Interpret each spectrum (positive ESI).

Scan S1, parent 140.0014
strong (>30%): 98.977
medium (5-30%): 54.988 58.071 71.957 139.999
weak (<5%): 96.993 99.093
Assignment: Reads as inorganic or metal-containing ion. Observed at 62 s.

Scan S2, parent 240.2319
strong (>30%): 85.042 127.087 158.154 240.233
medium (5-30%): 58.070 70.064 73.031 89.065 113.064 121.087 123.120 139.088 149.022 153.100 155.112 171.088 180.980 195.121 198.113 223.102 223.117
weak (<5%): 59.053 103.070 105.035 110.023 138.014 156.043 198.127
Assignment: The ion is C15H30NO+. A better scan would help confirm this. Observed at 70 s.

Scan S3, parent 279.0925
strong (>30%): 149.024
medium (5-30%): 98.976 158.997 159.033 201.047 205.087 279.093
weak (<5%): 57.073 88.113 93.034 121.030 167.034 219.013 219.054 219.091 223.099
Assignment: The ion is C18H16OP+. Some main peaks are unassigned, so the spectrum may be mixed. Observed at 59 s.

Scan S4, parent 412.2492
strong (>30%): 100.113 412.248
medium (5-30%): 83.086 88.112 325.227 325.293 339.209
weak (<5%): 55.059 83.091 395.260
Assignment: Small ions: 100.113 C6H14N+, 88.112 C5H14N+, 83.086 C6H11+. Observed at 63 s.

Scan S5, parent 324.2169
strong (>30%): 149.024 [C8H5O3+] 279.161 [C16H23O4+ (loss of C2H7N)] 324.217 [precursor]
medium (5-30%): 205.086 223.107 271.221 279.087 282.181 [C16H26O4+•] 289.222
weak (<5%): 57.070 88.117 105.035 107.085 [C8H11+] 131.086 [C10H11+] 133.098 135.113 145.096 177.124 181.069 189.168 211.149 [C16H19+] 243.203 253.190 271.195 [C18H25NO+•] 279.188 282.139 307.219 307.235
Assignment: The ion is C18H30NO4+. A better scan would help confirm this. Observed at 68 s.

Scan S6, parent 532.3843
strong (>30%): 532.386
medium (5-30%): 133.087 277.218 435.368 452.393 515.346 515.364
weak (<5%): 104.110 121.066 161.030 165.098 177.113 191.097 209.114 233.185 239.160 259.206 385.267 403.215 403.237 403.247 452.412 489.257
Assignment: The ion is C28H54NO8+. A better scan would help confirm this. Observed at 69 s.

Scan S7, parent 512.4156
strong (>30%): 327.200 [C14H31O8+] 512.418 [precursor]
medium (5-30%): 119.087 [C9H11+] 133.086 [C6H13O3+] 215.045 394.152 433.183 434.181 495.389 [C26H55O8+ (loss of NH3)]
weak (<5%): 88.111 89.059 [C4H9O2+] 120.088 175.014 177.112 [C8H17O4+] 200.232 216.051 221.137 274.273 [C16H36NO2+] 333.135 334.138 339.285 393.139 394.299 409.175 417.202 452.184 453.278 477.342
Assignment: Ion C26H58NO8+, likely [M+NH4]+ of C26H54O8; structure open. Observed at 61 s.
Structure candidates for C26H54O8 [M+NH4]+, most likely first: Dodecylheptaglycol, CCCCCCCCCCCCOCCOCCOCCOCCOCCOCCOCCO (38%); CCCCCCCCCCC(C)OCCOCCOCCOCCOCCOCCOCCO (in silico) (5%); other (57%)

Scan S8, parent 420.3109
strong (>30%): 361.233 [C20H34NaO4+ (loss of C3H9N)] 420.312 [precursor]
medium (5-30%): 88.113 [C5H14N+] 171.112 297.007 313.006 325.038 343.049 367.328 385.345 403.357
weak (<5%): 88.117 97.063 100.112 102.130 149.022 [C6H6NaO3+] 171.140 251.046 266.962 323.012 403.224
Assignment: Ion C23H43NNaO4+, likely [M+Na]+ of C23H43NO4; structure open. Likely class: Fatty Acyls. A better scan would help confirm this. Observed at 73 s.

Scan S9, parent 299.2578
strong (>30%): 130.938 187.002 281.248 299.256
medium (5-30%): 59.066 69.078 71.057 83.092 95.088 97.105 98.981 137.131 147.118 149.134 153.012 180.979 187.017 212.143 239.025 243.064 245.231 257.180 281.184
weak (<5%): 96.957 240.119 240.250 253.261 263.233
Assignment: Ion C18H35O3+, likely [M+H]+ of C18H34O3; structure open. Observed at 57 s.

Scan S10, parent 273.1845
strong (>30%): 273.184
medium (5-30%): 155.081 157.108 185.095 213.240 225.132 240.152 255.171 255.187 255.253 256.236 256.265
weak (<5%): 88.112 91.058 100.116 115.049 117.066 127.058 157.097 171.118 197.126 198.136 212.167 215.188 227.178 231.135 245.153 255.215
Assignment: Best ion formula, uncertain: C18H25O2+. Observed at 72 s.

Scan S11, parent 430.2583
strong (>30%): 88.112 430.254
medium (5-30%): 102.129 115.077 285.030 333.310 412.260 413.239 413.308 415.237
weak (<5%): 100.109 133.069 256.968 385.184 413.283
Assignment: Small ions: 102.129 C6H16N+, 88.112 C5H14N+. Ranked ion formulas (unconfirmed): C25H36NO5+ (score 0.16, explains 39%). Observed at 55 s.

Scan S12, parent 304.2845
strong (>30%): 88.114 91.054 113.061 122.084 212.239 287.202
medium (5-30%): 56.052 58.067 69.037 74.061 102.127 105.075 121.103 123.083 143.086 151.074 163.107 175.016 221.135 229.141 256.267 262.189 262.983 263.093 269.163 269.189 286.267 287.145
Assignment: Small ions: 91.054 C7H7+. Observed at 57 s.

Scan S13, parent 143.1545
strong (>30%): 143.153 [precursor]
medium (5-30%): 59.063 84.082 [C5H10N+ (loss of C3H9N)] 101.108 [C5H13N2+ (loss of C3H6)]
weak (<5%): 58.064 60.048 96.086 101.033 102.092 125.105
Assignment: Ion C8H19N2+, likely [M+H]+ of C8H18N2; structure open. Observed at 57 s.
Structure candidates for C8H18N2 [M+H]+, most likely first: N,N'-di(propan-2-yl)ethene-1,2-diamine, CC(C)NC=CNC(C)C (6%); N,N'-di(propan-2-yl)ethanimidamide, CC(=NC(C)C)NC(C)C (6%); other (88%)

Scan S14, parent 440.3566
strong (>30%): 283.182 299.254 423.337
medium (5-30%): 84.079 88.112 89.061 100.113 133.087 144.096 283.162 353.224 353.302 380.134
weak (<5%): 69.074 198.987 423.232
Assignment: Best ion formula, uncertain: C22H50NO7+. A better scan would help confirm this. Observed at 70 s.

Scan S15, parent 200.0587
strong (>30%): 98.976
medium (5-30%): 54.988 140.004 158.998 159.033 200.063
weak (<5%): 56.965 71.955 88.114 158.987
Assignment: Probably not a sample metabolite as such: calcium adduct ion, CaC7H14NO3+. Observed at 57 s.

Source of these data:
Species: Mus musculus
Run details: enos background: +/+; health: control; genotype: db/m; material: sciatic nerve
Data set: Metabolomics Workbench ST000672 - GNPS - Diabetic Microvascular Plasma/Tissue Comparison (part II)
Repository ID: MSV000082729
